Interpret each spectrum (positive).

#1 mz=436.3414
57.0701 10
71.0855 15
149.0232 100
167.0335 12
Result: Ion C26H46NO4+, likely [M+NH4]+ of C26H42O4; structure open. (p = 0.93). Retention time: 441 s.
Annotated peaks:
- 57.0701 C4H9+
- 71.0855 C5H11+
- 149.0232 C8H5O3+
- 167.0335 C8H7O4+
Structure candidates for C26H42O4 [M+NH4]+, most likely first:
- Dinonyl phthalate, CCCCCCCCCOC(=O)c1ccccc1C(=O)OCCCCCCCCC, p=0.11
- Octyl decyl phthalate, CCCCCCCCCCOC(=O)c1ccccc1C(=O)OCCCCCCCC, p=0.05
- 1-O-heptyl 2-O-undecyl benzene-1,2-dicarboxylate, CCCCCCCCCCCOC(=O)c1ccccc1C(=O)OCCCCCCC, p=0.04
- bis(2-ethylheptyl) benzene-1,2-dicarboxylate, CCCCCC(CC)COC(=O)c1ccccc1C(=O)OCC(CC)CCCCC, p=0.03
- other, p=0.77

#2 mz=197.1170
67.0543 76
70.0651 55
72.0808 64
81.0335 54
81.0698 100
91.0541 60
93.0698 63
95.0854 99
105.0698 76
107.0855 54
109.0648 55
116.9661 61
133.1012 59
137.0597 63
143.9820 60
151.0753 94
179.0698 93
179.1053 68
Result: Neutral losses: H2O to 179.1053, C2H6O to 151.0753, CH2O2 + H2O to 133.1012. Low-mass fragments fit 151.0753 C9H11O2+, 137.0597 C8H9O2+, 133.1012 C10H13+, 109.0648 C7H9O+, 107.0855 C8H11+, 105.0698 C8H9+, 95.0854 C7H11+, 93.0698 C7H9+, 91.0541 C7H7+, 81.0698 C6H9+, 81.0335 C5H5O+, 72.0808 C4H10N+, 67.0543 C5H7+. Possible markers: 91.0541 (benzyl or tropylium). No confident formula. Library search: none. Retention time: 444 s.

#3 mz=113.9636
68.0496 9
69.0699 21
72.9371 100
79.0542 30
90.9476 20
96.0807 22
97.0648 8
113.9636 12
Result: Likely iron adduct ion: FeC2H4NO+. (p = 0.97). Retention time: 439 s.

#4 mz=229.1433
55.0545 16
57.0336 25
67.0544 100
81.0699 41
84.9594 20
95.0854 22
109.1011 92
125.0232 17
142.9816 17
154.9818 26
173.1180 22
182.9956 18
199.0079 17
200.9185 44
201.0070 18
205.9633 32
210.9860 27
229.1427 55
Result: Low-mass fragments fit 109.1011 C8H13+, 95.0854 C7H11+, 81.0699 C6H9+, 67.0544 C5H7+, 57.0336 C3H5O+, 55.0545 C4H7+. No confident formula. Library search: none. Retention time: 439 s.

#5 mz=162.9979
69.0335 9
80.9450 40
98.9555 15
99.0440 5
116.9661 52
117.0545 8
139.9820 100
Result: Likely inorganic or metal-containing ion. This scan alone may not settle the call. (p = 0.78). Retention time: 437 s.

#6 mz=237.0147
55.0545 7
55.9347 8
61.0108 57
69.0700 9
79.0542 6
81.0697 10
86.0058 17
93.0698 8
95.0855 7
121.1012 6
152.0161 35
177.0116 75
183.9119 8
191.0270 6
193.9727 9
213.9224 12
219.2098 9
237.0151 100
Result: Tentatively 2-(4,5-dihydro-1,3-thiazol-2-yl)-1,3-benzothiazol-6-ol, Oc1ccc2nc(C3=NCCS3)sc2c1 (C10H8N2OS2, [M+H]+). (p = 0.52). Retention time: 444 s.
Annotated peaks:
- 61.0108 C2H5S+
- 79.0542 C6H7+
- 86.0058 C3H4NS+
- 152.0161 C7H6NOS+ loss of C3H3NS
- 177.0116 C8H5N2OS+ loss of C2H4S
- 191.0270 C9H7N2OS+ loss of CH2S
- 237.0151 C10H9N2OS2+ precursor
Structure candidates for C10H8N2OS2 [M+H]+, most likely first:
- 2-(4,5-dihydro-1,3-thiazol-2-yl)-1,3-benzothiazol-6-ol, Oc1ccc2nc(C3=NCCS3)sc2c1, p=0.52
- 2-(4,5-dihydro-1,3-thiazol-2-yl)-1,2-benzothiazol-3-one, O=c1c2ccccc2sn1C1=NCCS1, p=0.04
- 2-(4,5-dihydro-1,3-thiazol-2-yl)-1,3-benzothiazol-4-ol, Oc1cccc2sc(C3=NCCS3)nc12, p=0.04
- other, p=0.40

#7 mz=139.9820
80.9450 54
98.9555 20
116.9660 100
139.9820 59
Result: Likely inorganic or metal-containing ion. (p = 0.80). Retention time: 446 s.

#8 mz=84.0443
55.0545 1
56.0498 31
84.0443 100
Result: Ion C4H6NO+, likely [M+H]+ of C4H5NO; structure open. (p = 0.80). Retention time: 449 s.
Annotated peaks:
- 56.0498 C3H6N+ loss of CO
- 84.0443 C4H6NO+ precursor

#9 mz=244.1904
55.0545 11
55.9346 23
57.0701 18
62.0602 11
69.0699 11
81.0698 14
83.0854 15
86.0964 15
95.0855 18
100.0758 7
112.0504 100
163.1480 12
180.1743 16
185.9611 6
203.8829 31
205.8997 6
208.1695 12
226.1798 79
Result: Ion C13H26NO3+, likely [M+H]+ of C13H25NO3; structure open. (p = 0.81). Retention time: 447 s.
Annotated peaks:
- 55.0545 C4H7+
- 57.0701 C4H9+
- 62.0602 C2H8NO+
- 69.0699 C5H9+
- 81.0698 C6H9+
- 83.0854 C6H11+
- 86.0964 C5H12N+
- 95.0855 C7H11+
- 100.0758 C5H10NO+
- 163.1480 C12H19+ loss of CH7NO3
- 180.1743 C12H22N+ loss of CH2O2 + H2O
- 208.1695 C13H22NO+ loss of 2 H2O
- 226.1798 C13H24NO2+ loss of H2O

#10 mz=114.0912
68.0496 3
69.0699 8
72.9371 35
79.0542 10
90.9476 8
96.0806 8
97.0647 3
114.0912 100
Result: Ion C6H12NO+, likely [M+H]+ of C6H11NO; structure open. Retention time: 440 s.

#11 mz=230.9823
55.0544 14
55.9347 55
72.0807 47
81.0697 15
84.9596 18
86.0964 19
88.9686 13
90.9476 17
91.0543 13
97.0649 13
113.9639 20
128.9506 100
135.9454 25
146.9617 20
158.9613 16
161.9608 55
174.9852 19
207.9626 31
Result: Likely inorganic or metal-containing ion. (p = 0.80). Retention time: 446 s.

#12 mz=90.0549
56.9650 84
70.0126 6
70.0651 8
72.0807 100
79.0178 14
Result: Ion formula C3H8NO2+; adduct and structure open. Some main peaks are unassigned, so the spectrum may be mixed. Retention time: 438 s.

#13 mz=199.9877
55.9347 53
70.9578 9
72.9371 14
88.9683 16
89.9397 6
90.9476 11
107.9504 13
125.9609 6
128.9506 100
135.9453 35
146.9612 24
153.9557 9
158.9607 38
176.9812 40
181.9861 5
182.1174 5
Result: Likely inorganic or metal-containing ion. (p = 0.80). Retention time: 447 s.

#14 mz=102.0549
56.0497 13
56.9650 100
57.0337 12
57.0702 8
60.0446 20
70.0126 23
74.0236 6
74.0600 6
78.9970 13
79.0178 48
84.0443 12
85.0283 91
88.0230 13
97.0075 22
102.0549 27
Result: Tentative composition C4H8NO2+. Some main peaks are unassigned, so the spectrum may be mixed. Retention time: 439 s.

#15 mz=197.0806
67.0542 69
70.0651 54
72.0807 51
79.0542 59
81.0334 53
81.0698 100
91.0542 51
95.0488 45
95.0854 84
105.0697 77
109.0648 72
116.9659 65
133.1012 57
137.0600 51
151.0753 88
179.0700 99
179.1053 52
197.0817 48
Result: Neutral losses: H2O to 179.0700, CH2O2 to 151.0753, C2H4O2 to 137.0600. Low-mass fragments fit 151.0753 C9H11O2+, 137.0600 C8H9O2+, 109.0648 C7H9O+, 105.0697 C8H9+, 95.0854 C7H11+, 95.0488 C6H7O+, 91.0542 C7H7+, 81.0698 C6H9+, 81.0334 C5H5O+, 79.0542 C6H7+, 67.0542 C5H7+. Possible markers: 91.0542 (benzyl or tropylium). No confident formula. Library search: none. Retention time: 447 s.

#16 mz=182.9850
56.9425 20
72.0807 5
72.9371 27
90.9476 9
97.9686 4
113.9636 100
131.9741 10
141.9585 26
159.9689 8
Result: Likely inorganic or metal-containing ion. (p = 0.80). Retention time: 440 s.

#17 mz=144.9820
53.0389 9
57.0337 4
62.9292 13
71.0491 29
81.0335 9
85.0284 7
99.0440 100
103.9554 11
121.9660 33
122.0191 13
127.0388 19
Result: No confident formula. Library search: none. Retention time: 450 s.

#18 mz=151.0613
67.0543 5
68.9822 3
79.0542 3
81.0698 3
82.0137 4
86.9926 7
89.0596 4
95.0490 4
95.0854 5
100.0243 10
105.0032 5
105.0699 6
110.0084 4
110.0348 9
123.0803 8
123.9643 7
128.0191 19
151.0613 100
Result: Ion formula C6H7N4O+; adduct and structure open. Retention time: 440 s.

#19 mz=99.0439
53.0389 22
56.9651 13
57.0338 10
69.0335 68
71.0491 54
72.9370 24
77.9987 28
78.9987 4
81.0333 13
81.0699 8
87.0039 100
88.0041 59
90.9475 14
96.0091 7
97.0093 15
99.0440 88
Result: Tentative composition C5H7O2+. Retention time: 445 s.

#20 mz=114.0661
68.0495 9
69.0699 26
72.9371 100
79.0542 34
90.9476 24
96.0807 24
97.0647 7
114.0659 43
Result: Ion formula C4H8N3O+; adduct and structure open. Retention time: 450 s.

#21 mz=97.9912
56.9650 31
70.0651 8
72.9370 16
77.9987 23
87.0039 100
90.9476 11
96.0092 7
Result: Likely magnesium adduct ion: MgC2H4NS+. (p = 0.91). Retention time: 443 s.

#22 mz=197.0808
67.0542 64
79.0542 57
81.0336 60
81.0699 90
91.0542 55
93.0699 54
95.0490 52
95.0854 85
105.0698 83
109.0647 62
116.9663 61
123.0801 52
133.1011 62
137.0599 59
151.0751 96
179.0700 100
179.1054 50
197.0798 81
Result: Neutral losses: H2O to 179.0700, CH2O2 to 151.0751, C2H4O2 to 137.0599, C2H2O3 to 123.0801. Low-mass fragments fit 137.0599 C8H9O2+, 123.0801 C8H11O+, 109.0647 C7H9O+, 105.0698 C8H9+, 95.0854 C7H11+, 95.0490 C6H7O+, 93.0699 C7H9+, 91.0542 C7H7+, 81.0699 C6H9+, 81.0336 C5H5O+, 79.0542 C6H7+, 67.0542 C5H7+. Possible markers: 91.0542 (benzyl or tropylium). No confident formula. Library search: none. Retention time: 437 s.

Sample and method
Sample origin: Mus musculus
MS platform: Q Exactive
Run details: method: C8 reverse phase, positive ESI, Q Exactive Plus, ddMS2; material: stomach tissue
Study: Mice GIMap Stomach Positive
